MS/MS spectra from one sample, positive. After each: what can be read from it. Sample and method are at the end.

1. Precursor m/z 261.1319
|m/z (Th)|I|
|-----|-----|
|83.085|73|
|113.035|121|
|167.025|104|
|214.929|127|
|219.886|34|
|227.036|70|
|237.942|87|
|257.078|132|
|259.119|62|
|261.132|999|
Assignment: Tentative composition C10H22NaO6+. Another ion of the same compound would help confirm this. Elutes at 1.9 min.

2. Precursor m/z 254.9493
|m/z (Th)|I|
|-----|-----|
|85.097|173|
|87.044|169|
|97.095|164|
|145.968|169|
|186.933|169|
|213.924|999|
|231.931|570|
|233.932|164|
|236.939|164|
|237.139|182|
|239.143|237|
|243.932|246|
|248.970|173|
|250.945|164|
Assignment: Precursor loses H2O to 236.939. No formula scored well. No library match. Elutes at 1.9 min.

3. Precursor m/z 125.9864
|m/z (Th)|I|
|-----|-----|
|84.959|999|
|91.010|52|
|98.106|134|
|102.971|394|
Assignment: Likely calcium adduct ion: CaC3H4NO2+. This scan alone may not settle the call. Elutes at 1.9 min.

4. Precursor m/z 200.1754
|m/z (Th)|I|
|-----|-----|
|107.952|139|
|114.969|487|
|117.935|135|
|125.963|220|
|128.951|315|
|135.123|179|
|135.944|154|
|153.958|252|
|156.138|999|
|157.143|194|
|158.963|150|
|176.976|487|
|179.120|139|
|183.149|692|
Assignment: Likely formula C10H21N3O ([M+H]+, ion C10H22N3O+). Some main peaks are unassigned, so the spectrum may be mixed. Elutes at 2.0 min.

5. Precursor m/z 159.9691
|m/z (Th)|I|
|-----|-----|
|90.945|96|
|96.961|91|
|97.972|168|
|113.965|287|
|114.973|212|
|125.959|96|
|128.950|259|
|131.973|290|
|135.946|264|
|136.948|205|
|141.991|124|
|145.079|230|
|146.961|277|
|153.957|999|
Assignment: Reads as inorganic or metal-containing ion. Elutes at 2.3 min.

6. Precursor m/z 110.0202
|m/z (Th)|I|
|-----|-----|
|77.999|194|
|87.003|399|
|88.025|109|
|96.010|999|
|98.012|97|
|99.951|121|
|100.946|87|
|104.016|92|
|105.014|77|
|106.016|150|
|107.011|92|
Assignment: Likely magnesium adduct ion: MgC2H4N3O+. This scan alone may not settle the call. Elutes at 2.3 min.

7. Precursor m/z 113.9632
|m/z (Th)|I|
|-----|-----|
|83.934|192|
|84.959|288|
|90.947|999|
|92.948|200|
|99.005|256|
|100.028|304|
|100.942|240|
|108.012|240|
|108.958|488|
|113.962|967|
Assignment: Reads as inorganic or metal-containing ion. This scan alone may not settle the call. Elutes at 2.3 min.

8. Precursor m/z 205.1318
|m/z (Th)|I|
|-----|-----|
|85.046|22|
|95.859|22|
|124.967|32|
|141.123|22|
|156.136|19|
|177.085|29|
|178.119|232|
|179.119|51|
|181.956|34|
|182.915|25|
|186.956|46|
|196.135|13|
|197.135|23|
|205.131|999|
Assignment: Ion formula C10H18N2NaO+; adduct and structure open. Another ion of the same compound would help confirm this. Elutes at 2.3 min.

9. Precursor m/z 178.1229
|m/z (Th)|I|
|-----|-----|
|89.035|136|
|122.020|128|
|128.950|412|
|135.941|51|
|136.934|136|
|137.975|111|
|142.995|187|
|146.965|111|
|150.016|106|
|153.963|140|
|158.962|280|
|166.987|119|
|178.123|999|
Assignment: Tentative composition C11H16NO+. This scan alone may not settle the call. Some main peaks are unassigned, so the spectrum may be mixed. Elutes at 2.3 min.

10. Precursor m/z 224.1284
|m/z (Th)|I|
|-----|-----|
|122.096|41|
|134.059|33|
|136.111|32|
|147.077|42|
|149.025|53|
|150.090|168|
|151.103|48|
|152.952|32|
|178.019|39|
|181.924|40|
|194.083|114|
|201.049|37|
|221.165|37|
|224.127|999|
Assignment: Tentative composition C12H18NO3+. This scan alone may not settle the call. Elutes at 2.7 min.

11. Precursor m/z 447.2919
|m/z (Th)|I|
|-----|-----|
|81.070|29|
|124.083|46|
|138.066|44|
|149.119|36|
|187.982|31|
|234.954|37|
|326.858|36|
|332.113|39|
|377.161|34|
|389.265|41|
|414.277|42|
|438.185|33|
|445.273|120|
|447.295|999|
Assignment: Tentative composition C21H44NaO8+. Another ion of the same compound would help confirm this. Elutes at 2.8 min.

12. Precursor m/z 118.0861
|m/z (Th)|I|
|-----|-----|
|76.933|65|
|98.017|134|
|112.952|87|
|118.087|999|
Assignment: Ion formula C5H12NO2+; adduct and structure open. Elutes at 2.9 min.

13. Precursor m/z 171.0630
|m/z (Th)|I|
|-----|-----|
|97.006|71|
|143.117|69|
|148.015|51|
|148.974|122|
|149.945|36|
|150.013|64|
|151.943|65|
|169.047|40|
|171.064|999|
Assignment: Tentative composition C6H12NaO4+. Another ion of the same compound would help confirm this. Elutes at 3.0 min.

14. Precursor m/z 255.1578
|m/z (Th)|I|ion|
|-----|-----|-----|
|84.076|92||
|87.043|214|C4H7O2+|
|103.073|101||
|109.099|110||
|133.087|88||
|137.096|133|C9H13O+|
|149.134|115||
|150.139|90||
|151.095|169||
|167.151|92||
|193.158|149|C13H21O+ (loss of CH2O3)|
|195.139|999|C12H19O2+ (loss of C2H4O2)|
|233.898|95||
|255.161|268|precursor|
Assignment: Likely formula C14H22O4 ([M+H]+, ion C14H23O4+). This scan alone may not settle the call. Elutes at 3.1 min.

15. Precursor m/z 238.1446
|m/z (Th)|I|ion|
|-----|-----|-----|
|119.086|49|C9H11+|
|136.112|187|C9H14N+|
|137.099|37||
|148.074|69||
|150.126|35||
|178.123|624|C11H16NO+ (loss of C2H4O2)|
|179.126|64||
|238.144|999|precursor|
Assignment: Likely formula C13H19NO3 ([M+H]+, ion C13H20NO3+). This scan alone may not settle the call. Elutes at 3.2 min.

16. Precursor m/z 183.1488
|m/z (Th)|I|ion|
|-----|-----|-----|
|85.029|84||
|85.067|89||
|118.945|87||
|131.975|165||
|133.038|78||
|137.112|74||
|140.955|66||
|156.138|999|C9H18NO+ (loss of HCN)|
|156.985|66||
|157.144|122||
|177.978|60||
|178.982|72||
|179.958|62||
|183.150|288|precursor|
Assignment: Tentative composition C10H19N2O+. Elutes at 3.3 min.

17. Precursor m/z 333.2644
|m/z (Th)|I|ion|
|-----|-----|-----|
|81.070|165|C6H9+|
|95.086|363|C7H11+|
|113.095|501|C7H13O+|
|122.103|128||
|127.111|189|C8H15O+|
|135.114|153||
|137.131|135|C10H17+|
|139.109|115||
|187.139|216||
|201.148|239|C11H21O3+|
|203.130|120||
|244.213|117||
|279.230|999|C18H31O2+ (loss of 3 H2O)|
|280.239|437||
Assignment: Tentative composition C18H37O5+. Elutes at 3.4 min.

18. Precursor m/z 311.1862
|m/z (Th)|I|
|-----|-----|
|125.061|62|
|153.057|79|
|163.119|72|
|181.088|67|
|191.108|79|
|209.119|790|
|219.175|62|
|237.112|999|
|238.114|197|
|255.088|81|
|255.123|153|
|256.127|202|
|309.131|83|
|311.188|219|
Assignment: Tentative composition C17H27O5+. This scan alone may not settle the call. Elutes at 3.4 min.

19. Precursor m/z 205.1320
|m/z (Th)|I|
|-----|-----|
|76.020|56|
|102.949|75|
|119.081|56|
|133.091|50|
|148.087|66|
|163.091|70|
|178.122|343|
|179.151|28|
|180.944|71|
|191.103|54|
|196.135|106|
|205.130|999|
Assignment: Tentative composition C10H18N2NaO+. This scan alone may not settle the call. Elutes at 3.4 min.

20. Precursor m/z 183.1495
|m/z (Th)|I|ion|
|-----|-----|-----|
|83.048|84|C5H7O+|
|85.062|108||
|97.965|84||
|113.963|149||
|117.980|224||
|141.066|87||
|143.961|76||
|155.903|119||
|155.976|96||
|156.138|999|C9H18NO+ (loss of HCN)|
|157.136|105||
|159.977|108||
|178.971|111||
|183.150|527|precursor|
Assignment: Tentative composition C10H19N2O+. Elutes at 3.9 min.

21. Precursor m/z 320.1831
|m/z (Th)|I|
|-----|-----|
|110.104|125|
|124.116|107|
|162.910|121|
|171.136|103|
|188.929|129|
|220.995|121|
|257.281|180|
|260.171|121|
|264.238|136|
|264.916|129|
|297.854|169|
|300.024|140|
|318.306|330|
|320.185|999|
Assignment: Tentative composition C16H27NNaO4+. This scan alone may not settle the call. Some main peaks are unassigned, so the spectrum may be mixed. Elutes at 3.9 min.

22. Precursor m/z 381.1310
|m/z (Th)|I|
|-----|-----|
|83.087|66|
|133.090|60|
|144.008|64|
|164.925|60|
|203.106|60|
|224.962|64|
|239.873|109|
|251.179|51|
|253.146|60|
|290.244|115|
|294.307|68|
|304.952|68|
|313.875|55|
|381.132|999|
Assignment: Tentative composition C20H22NaO6+. Elutes at 3.9 min.

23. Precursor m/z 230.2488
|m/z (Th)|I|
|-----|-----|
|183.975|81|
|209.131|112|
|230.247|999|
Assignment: Tentative composition C14H32NO+. This scan alone may not settle the call. Elutes at 4.0 min.

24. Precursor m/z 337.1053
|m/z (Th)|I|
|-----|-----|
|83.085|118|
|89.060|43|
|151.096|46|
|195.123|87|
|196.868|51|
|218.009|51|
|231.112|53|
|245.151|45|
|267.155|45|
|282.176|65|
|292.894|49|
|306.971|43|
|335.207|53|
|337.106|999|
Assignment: Ion formula C18H18NaO5+; adduct and structure open. Another ion of the same compound would help confirm this. Elutes at 4.0 min.

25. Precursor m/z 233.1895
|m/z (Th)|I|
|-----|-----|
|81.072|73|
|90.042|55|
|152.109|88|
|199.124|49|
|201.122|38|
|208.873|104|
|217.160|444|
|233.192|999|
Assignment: Candidate ion formulas, none certain: C16H25O+ (30% of fragment height). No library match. Elutes at 4.1 min.

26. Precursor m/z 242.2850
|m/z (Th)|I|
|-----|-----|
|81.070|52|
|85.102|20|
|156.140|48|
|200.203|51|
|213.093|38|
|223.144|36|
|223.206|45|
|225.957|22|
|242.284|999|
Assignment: Tentative composition C16H36N+. Elutes at 4.2 min.

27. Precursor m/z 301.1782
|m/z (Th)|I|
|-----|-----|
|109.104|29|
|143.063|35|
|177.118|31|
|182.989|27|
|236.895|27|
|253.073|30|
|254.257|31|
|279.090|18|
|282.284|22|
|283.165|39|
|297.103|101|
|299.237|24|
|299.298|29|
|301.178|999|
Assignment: Tentative composition C17H26NaO3+. Another ion of the same compound would help confirm this. Elutes at 4.2 min.

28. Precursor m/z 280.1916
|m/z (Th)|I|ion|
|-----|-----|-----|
|109.100|21||
|119.084|18||
|131.073|11||
|136.111|22|C9H14N+|
|149.080|11||
|150.092|54|C9H12NO+|
|182.121|14||
|195.092|51||
|215.089|13||
|224.128|173|C12H18NO3+ (loss of C4H8)|
|225.132|39||
|239.145|11||
|240.241|13||
|280.190|999|precursor|
Assignment: Ion formula C16H26NO3+; adduct and structure open. This scan alone may not settle the call. Elutes at 4.4 min.

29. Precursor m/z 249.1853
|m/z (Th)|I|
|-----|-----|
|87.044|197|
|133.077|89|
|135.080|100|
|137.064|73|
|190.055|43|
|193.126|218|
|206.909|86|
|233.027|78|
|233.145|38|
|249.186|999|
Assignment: Tentative composition C16H25O2+. Elutes at 4.6 min.

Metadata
Mass spectrometer: maXis
Method: RP C18 LC-MS/MS positive, maXis qTOF
Run type: blank
Project: AMG 500 antibiotics 09222016
